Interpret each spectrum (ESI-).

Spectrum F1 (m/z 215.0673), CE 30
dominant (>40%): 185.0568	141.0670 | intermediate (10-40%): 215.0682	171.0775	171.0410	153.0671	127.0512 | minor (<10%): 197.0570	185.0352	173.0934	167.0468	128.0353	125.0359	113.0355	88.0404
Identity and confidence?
Tentatively O=C1CCC(C(=O)NC(CO)C(=O)O)N1 or a related isomer (C8H12N2O5, [M-H]-). Class: Carboxylic acids and derivatives. The spectrum may be mixed. Retention time: 0.7 min.
Peak assignments: m/z 215.0682 C8H11N2O5- (precursor); m/z 197.0570 C8H9N2O4- (H2O lost); m/z 185.0568 C7H9N2O4- (CH2O lost); m/z 171.0775 C7H11N2O3- (CO2 lost); m/z 171.0410 C6H7N2O4- (C2H4O lost); m/z 167.0468 C7H7N2O3- (CH4O2 lost); m/z 153.0671 C7H9N2O2- (CH2O3 lost); m/z 141.0670 C6H9N2O2- (C2H2O3 lost); m/z 128.0353 C5H6NO3- (C3H5NO2 lost); m/z 127.0512 C5H7N2O2- (C3H4O3 lost); m/z 125.0359 C5H5N2O2- (C3H6O3 lost); m/z 88.0404 C3H6NO2- (C5H5NO3 lost)
Chance of each structure for C8H12N2O5 [M-H]-: O=C1CCC(C(=O)NC(CO)C(=O)O)N1: 0.69; other: 0.31

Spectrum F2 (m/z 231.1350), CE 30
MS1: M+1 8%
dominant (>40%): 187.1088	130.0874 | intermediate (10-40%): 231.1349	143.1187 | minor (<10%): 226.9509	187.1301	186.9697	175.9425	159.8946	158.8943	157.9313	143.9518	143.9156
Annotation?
Candidate ion formulas, none certain: C10H19N2O4- (score 0.76, explains 50%). The first would be C10H20N2O4 as [M-H]-. Assuming C10H19N2O4-: main product ions: 187.1088 C8H15N2O3-, 143.1187 C7H15N2O-, 130.0874 C6H12NO2-. Retention time: 2.4 min.

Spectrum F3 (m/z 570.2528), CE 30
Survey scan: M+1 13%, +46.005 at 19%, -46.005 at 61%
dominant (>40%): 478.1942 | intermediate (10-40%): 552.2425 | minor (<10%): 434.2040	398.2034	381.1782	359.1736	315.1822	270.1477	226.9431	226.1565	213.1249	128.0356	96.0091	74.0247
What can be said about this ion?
Best ion formula, uncertain: C23H36N7O10-. Another ion of the same compound would help confirm this. Retention time: 3.0 min.
Peak assignments: m/z 552.2425 C23H34N7O9- (H2O lost); m/z 478.1942 C21H28N5O8- (C2H8N2O2 lost); m/z 381.1782 C17H25N4O6- (C6H11N3O4 lost); m/z 270.1477 C13H16N7-; m/z 213.1249 C10H17N2O3-; m/z 128.0356 C5H6NO3-; m/z 74.0247 C2H4NO2-

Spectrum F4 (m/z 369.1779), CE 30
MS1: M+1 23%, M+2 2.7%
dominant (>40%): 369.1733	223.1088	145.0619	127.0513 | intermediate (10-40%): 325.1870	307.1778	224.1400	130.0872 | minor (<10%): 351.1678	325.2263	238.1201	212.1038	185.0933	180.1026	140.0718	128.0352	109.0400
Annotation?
Precursor loses CO2 to 325.1870. Candidate ion formulas, none certain: C16H25N4O6- (score 0.76, explains 79%). The first would be C16H26N4O6 as [M-H]-. Assuming C16H25N4O6-: peaks explained: 351.1678 C16H23N4O5-, 307.1778 C15H23N4O3-, 238.1201 C11H16N3O3-, 224.1400 C11H18N3O2-, 223.1088 C11H15N2O3-, 212.1038 C9H14N3O3-, 185.0933 C8H13N2O3-, 180.1026 C10H14NO2-, 145.0619 C5H9N2O3-, 140.0718 C7H10NO2-, 130.0872 C6H12NO2-, 128.0352 C5H6NO3-, 127.0513 C5H7N2O2-. Retention time: 3.2 min.

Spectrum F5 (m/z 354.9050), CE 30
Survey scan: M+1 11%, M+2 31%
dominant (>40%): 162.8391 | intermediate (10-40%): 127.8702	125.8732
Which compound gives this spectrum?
Likely inorganic or metal-containing ion. Retention time: 3.8 min.

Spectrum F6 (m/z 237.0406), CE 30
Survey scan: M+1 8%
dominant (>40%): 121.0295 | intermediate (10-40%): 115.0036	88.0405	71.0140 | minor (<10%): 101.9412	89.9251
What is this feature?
Tentatively 2-(benzoyloxy)butanedioic acid, O=C(O)CC(OC(=O)c1ccccc1)C(=O)O (C11H10O6, [M-H]-). Class: Benzene and substituted derivatives. Retention time: 3.9 min.
Peak assignments: m/z 121.0295 C7H5O2- (C4H4O4 lost); m/z 115.0036 C4H3O4- (C7H6O2 lost); m/z 71.0140 C3H3O2- (C8H6O4 lost)
Chance of each structure for C11H10O6 [M-H]-: 2-(benzoyloxy)butanedioic acid, O=C(O)CC(OC(=O)c1ccccc1)C(=O)O: 0.69; other: 0.31

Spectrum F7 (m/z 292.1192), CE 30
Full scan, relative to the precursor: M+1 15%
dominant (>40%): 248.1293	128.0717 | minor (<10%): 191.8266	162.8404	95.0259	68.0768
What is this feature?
Ion C15H18NO5-, likely [M-H]- of C15H19NO5; structure open. Retention time: 4.4 min.
Peak assignments: m/z 248.1293 C14H18NO3- (CO2 lost); m/z 128.0717 C6H10NO2- (C9H8O3 lost)

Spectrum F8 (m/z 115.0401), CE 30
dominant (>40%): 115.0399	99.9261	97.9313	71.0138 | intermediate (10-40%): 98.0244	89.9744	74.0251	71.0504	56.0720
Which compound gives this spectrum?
Ion formula C5H7O3-; adduct and structure open. The spectrum may be mixed. Retention time: 4.5 min.

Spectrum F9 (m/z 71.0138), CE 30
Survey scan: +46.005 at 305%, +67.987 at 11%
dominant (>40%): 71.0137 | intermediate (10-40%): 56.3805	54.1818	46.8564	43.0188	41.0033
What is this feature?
Tentatively Acrylic acid, C=CC(=O)O (C3H4O2, [M-H]-). Retention time: 4.6 min.
Peak assignments: m/z 71.0137 C3H3O2- (precursor); m/z 43.0188 C2H3O- (CO lost); m/z 41.0033 C2HO- (CH2O lost)
Chance of each structure for C3H4O2 [M-H]-: Acrylic acid, C=CC(=O)O: 0.59; other: 0.41

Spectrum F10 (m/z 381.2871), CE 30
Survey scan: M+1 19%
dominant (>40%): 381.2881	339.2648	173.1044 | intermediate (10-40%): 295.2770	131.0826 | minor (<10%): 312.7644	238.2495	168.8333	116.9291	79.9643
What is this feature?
Ion C20H37N4O3-, likely [M-H]- of C20H38N4O3; structure open. Retention time: 4.7 min.
Peak assignments: m/z 381.2881 C20H37N4O3- (precursor); m/z 339.2648 C19H35N2O3- (CH2N2 lost); m/z 173.1044 C6H13N4O2-; m/z 131.0826 C5H11N2O2-

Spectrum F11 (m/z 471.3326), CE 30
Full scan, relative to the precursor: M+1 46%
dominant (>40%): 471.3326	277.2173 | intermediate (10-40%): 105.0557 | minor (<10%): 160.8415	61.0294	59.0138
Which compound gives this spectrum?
Candidate ion formulas, none certain: C26H47O7- (score 0.90, explains 69%). Assuming C26H47O7-: peaks explained: 277.2173 C18H29O2-, 105.0557 C4H9O3-, 61.0294 C2H5O2-, 59.0138 C2H3O2-. Retention time: 5.8 min.

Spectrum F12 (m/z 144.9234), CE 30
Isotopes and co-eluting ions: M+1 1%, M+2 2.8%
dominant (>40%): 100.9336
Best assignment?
Likely inorganic or metal-containing ion. A better scan would help confirm this. Retention time: 6.0 min.

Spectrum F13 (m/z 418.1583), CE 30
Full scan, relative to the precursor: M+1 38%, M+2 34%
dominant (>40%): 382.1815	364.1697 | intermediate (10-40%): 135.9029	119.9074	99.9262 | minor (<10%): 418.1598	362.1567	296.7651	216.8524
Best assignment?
Precursor loses HCl to 382.1815. Candidate ion formulas, none certain: C26H25ClNO2- (score 0.69, explains 46%). The first would be C26H26ClNO2 as [M-H]-. Assuming C26H25ClNO2-: assigned ions: 382.1815 C26H24NO2-, 364.1697 C26H22NO-. Retention time: 6.2 min.

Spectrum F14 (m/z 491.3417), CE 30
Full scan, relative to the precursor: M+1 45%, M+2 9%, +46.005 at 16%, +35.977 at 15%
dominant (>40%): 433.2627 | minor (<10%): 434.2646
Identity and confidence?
Candidate ion formulas, none certain: C26H51O6S- (score 0.21, explains 69%). Retention time: 6.7 min.

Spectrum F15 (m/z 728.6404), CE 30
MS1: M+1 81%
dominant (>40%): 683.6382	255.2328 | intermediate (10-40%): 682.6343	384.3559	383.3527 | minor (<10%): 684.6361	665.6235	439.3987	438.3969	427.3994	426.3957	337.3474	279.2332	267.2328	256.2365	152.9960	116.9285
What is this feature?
Ion formula C43H86NO7-; adduct and structure open. Retention time: 7.0 min.

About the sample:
Species: Lacticaseibacillus casei
MS platform: Thermo Orbitrap Exploris 120
Medium: MRS
Genotype: evolved strain
Treatment: hydrogen peroxide oxidative stress
Time: 2 hours
Method: negative ion mode, reversed phase
Material: bacterial cells
Dose: 1.5 mM
Project: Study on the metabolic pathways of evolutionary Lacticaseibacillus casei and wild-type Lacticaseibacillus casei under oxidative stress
